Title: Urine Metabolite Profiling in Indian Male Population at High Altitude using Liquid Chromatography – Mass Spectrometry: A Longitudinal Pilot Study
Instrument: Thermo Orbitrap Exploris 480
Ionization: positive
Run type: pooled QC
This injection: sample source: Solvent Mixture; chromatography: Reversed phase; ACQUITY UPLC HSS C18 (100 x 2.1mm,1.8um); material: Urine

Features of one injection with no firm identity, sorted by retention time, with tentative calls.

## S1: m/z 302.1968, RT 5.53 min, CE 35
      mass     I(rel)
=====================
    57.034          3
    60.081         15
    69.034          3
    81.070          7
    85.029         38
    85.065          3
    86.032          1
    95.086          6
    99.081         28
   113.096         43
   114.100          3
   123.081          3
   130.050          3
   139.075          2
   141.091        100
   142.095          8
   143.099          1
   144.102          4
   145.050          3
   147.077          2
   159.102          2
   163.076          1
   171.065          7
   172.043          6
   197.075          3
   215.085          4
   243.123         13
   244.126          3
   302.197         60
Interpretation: Tentatively the lipid CAR 8:1;O (C15H27NO5, [M+H]+).
Peaks: 302.197 C15H28NO5+ precursor | 243.123 C12H19O5+ (C3H9N lost) | 171.065 C8H11O4+ | 144.102 C7H14NO2+ | 141.091 C8H13O2+ | 113.096 C7H13O+ | 99.081 C6H11O+ | 95.086 C7H11+ | 85.029 C4H5O2+ | 81.070 C6H9+ | 60.081 C3H10N+

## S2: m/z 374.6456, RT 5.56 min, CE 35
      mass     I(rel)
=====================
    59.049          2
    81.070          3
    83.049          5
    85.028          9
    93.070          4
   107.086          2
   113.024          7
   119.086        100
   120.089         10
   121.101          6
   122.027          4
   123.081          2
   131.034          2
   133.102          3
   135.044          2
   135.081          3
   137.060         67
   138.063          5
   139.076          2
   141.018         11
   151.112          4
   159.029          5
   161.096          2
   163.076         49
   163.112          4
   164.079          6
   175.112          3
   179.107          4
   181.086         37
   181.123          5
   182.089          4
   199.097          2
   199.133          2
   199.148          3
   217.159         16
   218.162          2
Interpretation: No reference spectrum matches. No confident formula. By mass alone: 159.029 C6H7O5+, 141.018 C6H5O4+, 137.060 C8H9O2+, 121.101 C9H13+, 119.086 C9H11+, 113.024 C5H5O3+, 85.028 C4H5O2+.

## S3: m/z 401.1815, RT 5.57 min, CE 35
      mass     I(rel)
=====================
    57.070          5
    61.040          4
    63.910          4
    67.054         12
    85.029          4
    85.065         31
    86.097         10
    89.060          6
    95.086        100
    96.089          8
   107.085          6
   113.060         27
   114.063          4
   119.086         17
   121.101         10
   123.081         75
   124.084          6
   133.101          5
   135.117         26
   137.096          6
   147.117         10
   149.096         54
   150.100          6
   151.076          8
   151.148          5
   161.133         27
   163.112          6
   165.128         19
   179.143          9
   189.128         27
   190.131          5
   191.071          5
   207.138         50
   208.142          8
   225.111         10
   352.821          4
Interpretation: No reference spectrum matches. No confident formula. By mass alone: 165.128 C11H17O+, 163.112 C11H15O+, 161.133 C12H17+, 151.148 C11H19+, 151.076 C9H11O2+, 149.096 C10H13O+, 147.117 C11H15+, 137.096 C9H13O+, 135.117 C10H15+, 133.101 C10H13+, 123.081 C8H11O+, 121.101 C9H13+, 119.086 C9H11+, 113.060 C6H9O2+, 107.085 C8H11+, 95.086 C7H11+, 89.060 C4H9O2+, 86.097 C5H12N+, 85.065 C5H9O+, 67.054 C5H7+.

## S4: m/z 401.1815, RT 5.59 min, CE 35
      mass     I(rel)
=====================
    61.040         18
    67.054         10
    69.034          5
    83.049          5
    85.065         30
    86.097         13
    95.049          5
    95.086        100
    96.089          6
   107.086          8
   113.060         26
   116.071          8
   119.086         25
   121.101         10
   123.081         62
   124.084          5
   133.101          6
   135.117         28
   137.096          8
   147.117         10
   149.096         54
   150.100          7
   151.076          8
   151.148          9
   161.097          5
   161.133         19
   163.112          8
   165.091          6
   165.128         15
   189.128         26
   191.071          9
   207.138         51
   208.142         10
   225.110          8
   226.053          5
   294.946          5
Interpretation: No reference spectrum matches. No confident formula. By mass alone: 165.128 C11H17O+, 163.112 C11H15O+, 161.133 C12H17+, 151.148 C11H19+, 151.076 C9H11O2+, 149.096 C10H13O+, 147.117 C11H15+, 137.096 C9H13O+, 135.117 C10H15+, 133.101 C10H13+, 123.081 C8H11O+, 121.101 C9H13+, 119.086 C9H11+, 116.071 C5H10NO2+, 113.060 C6H9O2+, 107.086 C8H11+, 95.086 C7H11+, 95.049 C6H7O+, 86.097 C5H12N+, 85.065 C5H9O+, 83.049 C5H7O+, 67.054 C5H7+.

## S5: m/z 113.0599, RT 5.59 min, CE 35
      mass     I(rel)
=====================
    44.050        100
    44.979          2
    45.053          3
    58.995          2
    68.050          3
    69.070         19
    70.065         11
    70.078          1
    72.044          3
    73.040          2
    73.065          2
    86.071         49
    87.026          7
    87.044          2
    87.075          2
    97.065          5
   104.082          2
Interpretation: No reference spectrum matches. No confident formula. Losses from the precursor: CO2 to 69.070. By mass alone: 97.065 C6H9O+, 69.070 C5H9+, 44.050 C2H6N+.

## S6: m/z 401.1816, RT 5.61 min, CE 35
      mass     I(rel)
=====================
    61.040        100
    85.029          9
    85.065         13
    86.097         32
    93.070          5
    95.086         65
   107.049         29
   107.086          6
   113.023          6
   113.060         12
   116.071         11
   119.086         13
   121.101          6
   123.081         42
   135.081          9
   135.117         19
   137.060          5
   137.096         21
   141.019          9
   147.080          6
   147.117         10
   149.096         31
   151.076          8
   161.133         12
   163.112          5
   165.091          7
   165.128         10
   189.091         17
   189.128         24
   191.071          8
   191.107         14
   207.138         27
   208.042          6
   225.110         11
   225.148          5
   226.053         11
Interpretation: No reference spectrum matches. No confident formula. By mass alone: 165.128 C11H17O+, 161.133 C12H17+, 151.076 C9H11O2+, 149.096 C10H13O+, 147.117 C11H15+, 147.080 C10H11O+, 141.019 C6H5O4+, 137.096 C9H13O+, 137.060 C8H9O2+, 135.117 C10H15+, 135.081 C9H11O+, 123.081 C8H11O+, 121.101 C9H13+, 119.086 C9H11+, 116.071 C5H10NO2+, 113.060 C6H9O2+, 113.023 C5H5O3+, 107.086 C8H11+, 107.049 C7H7O+, 95.086 C7H11+, 93.070 C7H9+, 86.097 C5H12N+, 85.065 C5H9O+, 85.029 C4H5O2+.

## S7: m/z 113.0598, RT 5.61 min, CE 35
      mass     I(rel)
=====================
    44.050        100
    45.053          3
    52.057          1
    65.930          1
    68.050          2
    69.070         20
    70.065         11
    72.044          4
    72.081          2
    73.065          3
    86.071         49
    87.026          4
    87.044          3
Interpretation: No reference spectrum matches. No confident formula. Losses from the precursor: CO2 to 69.070. By mass alone: 69.070 C5H9+, 44.050 C2H6N+.

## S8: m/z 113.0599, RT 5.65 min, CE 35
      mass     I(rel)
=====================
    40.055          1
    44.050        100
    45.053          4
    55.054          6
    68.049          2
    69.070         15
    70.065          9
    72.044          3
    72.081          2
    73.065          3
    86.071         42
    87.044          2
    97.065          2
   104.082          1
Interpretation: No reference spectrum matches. No confident formula. Losses from the precursor: CO2 to 69.070. By mass alone: 69.070 C5H9+, 55.054 C4H7+, 44.050 C2H6N+.
